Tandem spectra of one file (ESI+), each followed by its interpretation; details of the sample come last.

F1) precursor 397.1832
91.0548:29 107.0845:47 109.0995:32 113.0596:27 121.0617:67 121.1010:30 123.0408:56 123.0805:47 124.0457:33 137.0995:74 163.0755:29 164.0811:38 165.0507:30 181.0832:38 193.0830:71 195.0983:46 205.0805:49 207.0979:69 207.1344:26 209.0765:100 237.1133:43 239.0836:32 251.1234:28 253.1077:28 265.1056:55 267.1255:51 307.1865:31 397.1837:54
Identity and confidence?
Mass differences fit C6H10O4 to 251.1234. By mass alone: 121.1010 C9H13+, 91.0548 C7H7+. No confident formula. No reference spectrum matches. Retention time: 5.9 min.

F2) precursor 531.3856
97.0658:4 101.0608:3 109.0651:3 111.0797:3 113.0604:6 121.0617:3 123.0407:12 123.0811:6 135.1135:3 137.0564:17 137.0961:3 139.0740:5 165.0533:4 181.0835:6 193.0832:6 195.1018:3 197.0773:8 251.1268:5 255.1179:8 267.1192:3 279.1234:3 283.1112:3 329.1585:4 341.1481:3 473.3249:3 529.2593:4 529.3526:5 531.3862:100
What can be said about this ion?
By mass alone: 113.0604 C6H9O2+, 109.0651 C7H9O+, 97.0658 C6H9O+. Candidate ion formulas, none certain: C27H56NaO8+, score 0.08. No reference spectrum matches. Retention time: 5.8 min.

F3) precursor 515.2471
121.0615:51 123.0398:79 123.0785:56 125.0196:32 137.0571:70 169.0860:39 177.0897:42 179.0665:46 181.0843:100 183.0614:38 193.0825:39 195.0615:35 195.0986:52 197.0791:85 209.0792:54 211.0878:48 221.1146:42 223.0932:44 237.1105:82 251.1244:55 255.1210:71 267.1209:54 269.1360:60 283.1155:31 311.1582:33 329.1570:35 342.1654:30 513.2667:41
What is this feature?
Tentative composition C21H35N6O9+. The call may need more than this one scan. Estimated probability 0.67. Retention time: 6.5 min.
Fragment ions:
  169.0860: C9H13O3+
  221.1146: C9H13N6O+
  311.1582: C15H23N2O5+
  342.1654: C15H24N3O6+ (C6H11N3O3 lost)

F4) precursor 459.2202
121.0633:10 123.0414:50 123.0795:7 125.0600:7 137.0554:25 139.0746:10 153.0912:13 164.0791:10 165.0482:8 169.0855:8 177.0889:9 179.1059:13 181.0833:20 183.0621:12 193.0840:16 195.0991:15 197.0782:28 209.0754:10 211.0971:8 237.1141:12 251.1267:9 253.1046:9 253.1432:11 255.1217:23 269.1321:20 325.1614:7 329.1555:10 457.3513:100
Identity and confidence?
Probably not a sample metabolite as such: magnesium adduct ion, MgC16H38N3O8Cl+. Estimated probability 0.85. Retention time: 6.3 min.

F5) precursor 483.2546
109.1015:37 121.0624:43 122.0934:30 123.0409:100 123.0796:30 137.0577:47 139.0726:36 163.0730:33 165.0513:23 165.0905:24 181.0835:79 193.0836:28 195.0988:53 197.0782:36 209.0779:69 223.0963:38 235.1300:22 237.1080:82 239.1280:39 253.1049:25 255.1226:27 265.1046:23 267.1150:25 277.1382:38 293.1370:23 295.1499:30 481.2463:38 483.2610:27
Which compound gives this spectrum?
By mass alone: 109.1015 C8H13+. No confident formula. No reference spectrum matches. Retention time: 6.8 min.

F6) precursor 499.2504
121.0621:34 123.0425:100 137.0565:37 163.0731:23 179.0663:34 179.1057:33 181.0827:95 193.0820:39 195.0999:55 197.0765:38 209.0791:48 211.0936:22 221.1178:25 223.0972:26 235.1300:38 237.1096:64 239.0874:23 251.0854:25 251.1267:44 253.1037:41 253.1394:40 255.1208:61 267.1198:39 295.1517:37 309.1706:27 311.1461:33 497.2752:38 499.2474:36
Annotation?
Candidate ion formulas, none certain: C23H40NaO10+, score 0.11. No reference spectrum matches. Retention time: 6.6 min.

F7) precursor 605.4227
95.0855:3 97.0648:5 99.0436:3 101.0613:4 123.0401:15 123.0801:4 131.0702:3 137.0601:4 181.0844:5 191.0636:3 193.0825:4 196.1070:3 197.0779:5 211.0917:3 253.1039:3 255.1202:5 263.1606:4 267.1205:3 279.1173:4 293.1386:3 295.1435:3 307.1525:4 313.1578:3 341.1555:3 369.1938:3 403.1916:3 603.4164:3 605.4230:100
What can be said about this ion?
Tentative composition C30H62NaO10+. This ion alone may not settle the call. Estimated probability 0.81. Retention time: 5.5 min.
Fragment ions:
  95.0855: C7H11+
  97.0648: C6H9O+
  99.0436: C5H7O2+
  131.0702: C6H11O3+

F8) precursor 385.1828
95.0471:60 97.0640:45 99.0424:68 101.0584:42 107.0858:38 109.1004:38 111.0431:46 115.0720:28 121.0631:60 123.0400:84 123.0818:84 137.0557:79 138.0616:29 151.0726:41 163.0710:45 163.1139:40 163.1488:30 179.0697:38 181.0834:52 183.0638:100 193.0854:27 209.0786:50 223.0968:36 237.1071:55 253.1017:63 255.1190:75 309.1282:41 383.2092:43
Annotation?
Tentative composition C19H29O8+. This scan alone may not settle the call. Retention time: 5.5 min.

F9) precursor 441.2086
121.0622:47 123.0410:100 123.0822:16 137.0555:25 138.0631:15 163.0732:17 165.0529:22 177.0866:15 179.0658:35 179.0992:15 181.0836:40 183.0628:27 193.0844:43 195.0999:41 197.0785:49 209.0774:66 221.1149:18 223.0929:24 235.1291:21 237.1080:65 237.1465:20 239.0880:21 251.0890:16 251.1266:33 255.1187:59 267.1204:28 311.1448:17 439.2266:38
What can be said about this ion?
Likely formula C20H34O9 ([M+Na]+, ion C20H34NaO9+). This scan alone may not settle the call. Estimated probability 0.81. Retention time: 6.7 min.
Fragment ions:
  221.1149: C11H18NaO3+
  239.0880: C10H16NaO5+
  251.0890: C11H16NaO5+ (C9H18O4 lost)
  311.1448: C14H24NaO6+ (C6H10O3 lost)

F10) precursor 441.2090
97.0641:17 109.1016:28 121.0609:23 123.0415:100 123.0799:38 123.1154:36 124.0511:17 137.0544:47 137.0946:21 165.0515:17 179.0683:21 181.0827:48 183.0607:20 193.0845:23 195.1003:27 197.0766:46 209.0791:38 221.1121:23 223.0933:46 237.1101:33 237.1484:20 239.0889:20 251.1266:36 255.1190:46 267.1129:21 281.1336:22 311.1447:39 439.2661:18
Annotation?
Likely formula C20H34O9 ([M+Na]+, ion C20H34NaO9+). This scan alone may not settle the call. Estimated probability 0.77. Retention time: 6.2 min.
Fragment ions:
  97.0641: C6H9O+
  109.1016: C8H13+
  123.1154: C9H15+
  124.0511: C7H8O2+•
  237.1484: C14H21O3+
  239.0889: C10H16NaO5+
  281.1336: C13H22NaO5+ (C7H12O4 lost)
  311.1447: C14H24NaO6+ (C6H10O3 lost)

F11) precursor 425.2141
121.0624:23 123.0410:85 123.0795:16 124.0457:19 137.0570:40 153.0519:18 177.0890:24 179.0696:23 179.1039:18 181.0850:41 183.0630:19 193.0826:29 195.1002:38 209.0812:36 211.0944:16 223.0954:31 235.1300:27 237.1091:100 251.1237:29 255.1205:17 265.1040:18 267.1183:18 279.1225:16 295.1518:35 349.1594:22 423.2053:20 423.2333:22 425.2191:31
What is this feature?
Likely formula C20H34O8 ([M+Na]+, ion C20H34NaO8+). Estimated probability 0.88. Retention time: 6.9 min.
Fragment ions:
  153.0519: C6H10NaO3+
  251.1237: C12H20NaO4+ (C8H14O4 lost)
  265.1040: C12H18NaO5+ (C8H16O3 lost)
  349.1594: C17H26NaO6+ (C3H8O2 lost)

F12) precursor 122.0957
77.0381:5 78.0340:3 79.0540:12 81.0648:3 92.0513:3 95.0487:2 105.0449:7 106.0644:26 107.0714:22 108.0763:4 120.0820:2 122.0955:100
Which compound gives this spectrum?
Likely formula C8H11N ([M+H]+, ion C8H12N+). This scan alone may not settle the call. Estimated probability 0.83. Retention time: 6.7 min.
Chance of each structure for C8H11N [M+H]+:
  2,4,6-Trimethylpyridine, Cc1cc(C)nc(C)c1, p=0.31
  2,3,6-trimethylpyridine, Cc1ccc(C)c(C)n1, p=0.03
  something else, p=0.66
Fragment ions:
  77.0381: C6H5+ (C2H7N lost)
  78.0340: C5H4N+ (C3H8 lost)
  79.0540: C6H7+ (C2H5N lost)
  106.0644: C7H8N+ (CH4 lost)
  122.0955: precursor

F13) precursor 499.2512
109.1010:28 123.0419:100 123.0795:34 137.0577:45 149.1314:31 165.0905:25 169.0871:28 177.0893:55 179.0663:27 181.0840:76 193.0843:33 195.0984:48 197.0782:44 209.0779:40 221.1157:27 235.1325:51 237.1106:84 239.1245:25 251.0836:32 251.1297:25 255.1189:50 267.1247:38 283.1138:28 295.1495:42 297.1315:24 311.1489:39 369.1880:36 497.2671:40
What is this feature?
By mass alone: 109.1010 C8H13+. No confident formula. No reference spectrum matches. Retention time: 6.0 min.

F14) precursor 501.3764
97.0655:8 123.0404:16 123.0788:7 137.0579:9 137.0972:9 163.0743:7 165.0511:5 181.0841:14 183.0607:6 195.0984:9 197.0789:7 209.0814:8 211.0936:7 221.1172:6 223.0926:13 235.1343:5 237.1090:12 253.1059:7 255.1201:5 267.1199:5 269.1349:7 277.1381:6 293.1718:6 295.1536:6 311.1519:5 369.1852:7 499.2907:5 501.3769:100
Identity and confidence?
By mass alone: 97.0655 C6H9O+. No confident formula. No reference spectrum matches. Retention time: 6.1 min.

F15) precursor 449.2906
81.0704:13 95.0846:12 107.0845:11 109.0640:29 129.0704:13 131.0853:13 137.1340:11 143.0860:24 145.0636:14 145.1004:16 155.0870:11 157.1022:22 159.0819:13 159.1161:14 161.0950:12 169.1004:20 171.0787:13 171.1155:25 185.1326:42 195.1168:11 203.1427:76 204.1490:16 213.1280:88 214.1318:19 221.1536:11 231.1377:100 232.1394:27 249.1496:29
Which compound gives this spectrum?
Tentative composition C26H41O6+. Estimated probability 0.70. Retention time: 5.4 min.
Fragment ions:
  81.0704: C6H9+
  95.0846: C7H11+
  107.0845: C8H11+
  109.0640: C7H9O+
  129.0704: C10H9+
  131.0853: C10H11+
  143.0860: C11H11+
  145.0636: C10H9O+
  145.1004: C11H13+
  159.1161: C12H15+
  161.0950: C11H13O+
  169.1004: C13H13+
  171.1155: C13H15+
  185.1326: C14H17+
  195.1168: C15H15+
  203.1427: C14H19O+
  213.1280: C15H17O+
  221.1536: C14H21O2+
  231.1377: C15H19O2+
  249.1496: C15H21O3+

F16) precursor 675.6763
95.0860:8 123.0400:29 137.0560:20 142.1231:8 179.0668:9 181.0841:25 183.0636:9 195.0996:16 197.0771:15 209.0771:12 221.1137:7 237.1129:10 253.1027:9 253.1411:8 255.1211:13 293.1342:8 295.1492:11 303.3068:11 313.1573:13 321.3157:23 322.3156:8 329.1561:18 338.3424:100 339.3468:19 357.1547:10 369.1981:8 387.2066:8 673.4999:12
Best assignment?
Tentative composition C44H87N2O2+. Retention time: 6.8 min.

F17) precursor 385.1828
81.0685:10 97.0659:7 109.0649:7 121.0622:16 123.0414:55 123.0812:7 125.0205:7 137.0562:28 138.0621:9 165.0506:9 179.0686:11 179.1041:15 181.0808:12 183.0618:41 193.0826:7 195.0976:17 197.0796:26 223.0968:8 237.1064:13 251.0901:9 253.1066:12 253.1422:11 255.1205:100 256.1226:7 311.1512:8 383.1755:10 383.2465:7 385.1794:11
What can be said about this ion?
Tentative composition C17H30NaO8+. Estimated probability 0.60. Retention time: 6.8 min.
Fragment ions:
  109.0649: C7H9O+
  125.0205: C4H6NaO3+
  251.0901: C11H16NaO5+ (C6H14O3 lost)
  385.1794: precursor

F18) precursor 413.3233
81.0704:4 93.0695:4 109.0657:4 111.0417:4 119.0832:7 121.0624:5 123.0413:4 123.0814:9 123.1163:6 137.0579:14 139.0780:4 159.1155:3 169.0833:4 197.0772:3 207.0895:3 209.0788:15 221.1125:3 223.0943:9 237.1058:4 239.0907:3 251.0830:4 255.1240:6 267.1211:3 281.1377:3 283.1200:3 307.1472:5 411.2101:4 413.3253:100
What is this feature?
By mass alone: 123.1163 C9H15+, 109.0657 C7H9O+, 93.0695 C7H9+, 81.0704 C6H9+. No confident formula. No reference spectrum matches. Retention time: 6.1 min.

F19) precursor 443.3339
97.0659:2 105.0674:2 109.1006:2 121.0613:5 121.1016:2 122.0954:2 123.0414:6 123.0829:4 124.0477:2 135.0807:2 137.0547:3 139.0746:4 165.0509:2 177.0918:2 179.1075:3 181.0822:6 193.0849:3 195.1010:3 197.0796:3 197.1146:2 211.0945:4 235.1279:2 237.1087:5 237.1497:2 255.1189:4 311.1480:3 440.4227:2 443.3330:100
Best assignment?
By mass alone: 135.0807 C9H11O+, 121.1016 C9H13+, 109.1006 C8H13+. No confident formula. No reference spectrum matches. Retention time: 5.8 min.

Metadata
Source: Knufia tsunedae
Acquired on: impact HD
Preparation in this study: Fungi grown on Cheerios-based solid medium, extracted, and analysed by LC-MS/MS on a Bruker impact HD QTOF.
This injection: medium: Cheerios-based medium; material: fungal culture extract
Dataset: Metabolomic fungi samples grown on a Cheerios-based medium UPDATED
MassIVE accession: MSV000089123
